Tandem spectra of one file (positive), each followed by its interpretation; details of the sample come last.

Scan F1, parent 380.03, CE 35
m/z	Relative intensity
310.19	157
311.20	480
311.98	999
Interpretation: Likely inorganic or metal-containing ion. This scan alone may not settle the call. Observed at 11.5 min.

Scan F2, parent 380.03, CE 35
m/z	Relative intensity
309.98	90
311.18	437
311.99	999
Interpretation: Likely inorganic or metal-containing ion. This scan alone may not settle the call. Observed at 12.6 min.

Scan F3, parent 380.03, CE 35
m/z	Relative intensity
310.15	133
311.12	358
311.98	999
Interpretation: Likely inorganic or metal-containing ion. This scan alone may not settle the call. Observed at 12.7 min.

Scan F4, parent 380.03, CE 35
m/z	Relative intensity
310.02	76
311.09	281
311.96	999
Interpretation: Likely inorganic or metal-containing ion. This scan alone may not settle the call. Observed at 12.7 min.

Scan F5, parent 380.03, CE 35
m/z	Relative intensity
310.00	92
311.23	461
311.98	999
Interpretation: Likely inorganic or metal-containing ion. This scan alone may not settle the call. Observed at 12.8 min.

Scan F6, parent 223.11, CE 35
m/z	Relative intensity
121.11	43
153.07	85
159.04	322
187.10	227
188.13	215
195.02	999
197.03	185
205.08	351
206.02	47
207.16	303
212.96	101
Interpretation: The ion is C11H15N2O3+. This ion alone may not settle the call. Observed at 12.9 min.

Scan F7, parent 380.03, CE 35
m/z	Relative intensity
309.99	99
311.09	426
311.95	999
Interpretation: Likely inorganic or metal-containing ion. This scan alone may not settle the call. Observed at 12.9 min.

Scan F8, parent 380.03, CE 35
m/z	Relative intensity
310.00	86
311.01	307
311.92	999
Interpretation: Likely inorganic or metal-containing ion. This scan alone may not settle the call. Observed at 12.9 min.

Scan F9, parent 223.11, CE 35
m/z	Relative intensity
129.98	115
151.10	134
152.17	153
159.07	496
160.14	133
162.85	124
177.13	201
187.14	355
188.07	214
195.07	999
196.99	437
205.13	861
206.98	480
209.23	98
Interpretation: The ion is C11H15N2O3+. This ion alone may not settle the call. Observed at 12.9 min.

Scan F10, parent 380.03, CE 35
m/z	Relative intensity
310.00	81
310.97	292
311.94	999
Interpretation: Likely inorganic or metal-containing ion. Observed at 12.9 min.

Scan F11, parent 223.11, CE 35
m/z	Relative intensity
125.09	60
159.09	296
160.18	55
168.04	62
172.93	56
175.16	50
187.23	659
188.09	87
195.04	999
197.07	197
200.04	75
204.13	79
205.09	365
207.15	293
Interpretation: The ion is C11H15N2O3+. This ion alone may not settle the call. Observed at 12.9 min.

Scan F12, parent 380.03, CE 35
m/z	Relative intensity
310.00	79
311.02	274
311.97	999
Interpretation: Likely inorganic or metal-containing ion. This scan alone may not settle the call. Observed at 12.9 min.

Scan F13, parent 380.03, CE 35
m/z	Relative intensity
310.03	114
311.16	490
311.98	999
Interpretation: Likely inorganic or metal-containing ion. This scan alone may not settle the call. Observed at 13.0 min.

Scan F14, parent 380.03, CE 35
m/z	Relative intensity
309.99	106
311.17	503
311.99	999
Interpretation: Likely inorganic or metal-containing ion. This scan alone may not settle the call. Observed at 13.0 min.

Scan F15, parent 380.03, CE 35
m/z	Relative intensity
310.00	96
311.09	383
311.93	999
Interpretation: Likely inorganic or metal-containing ion. This scan alone may not settle the call. Observed at 13.1 min.

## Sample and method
Study organism: Spinacia oleracea
Mass spectrometer: LTQ-FT (Thermo Fisher Scientific)
Run details: treatment: UV cut film; tissue: leaf; cultivar: Nihon; organism: Spinacia oleracea
Accession: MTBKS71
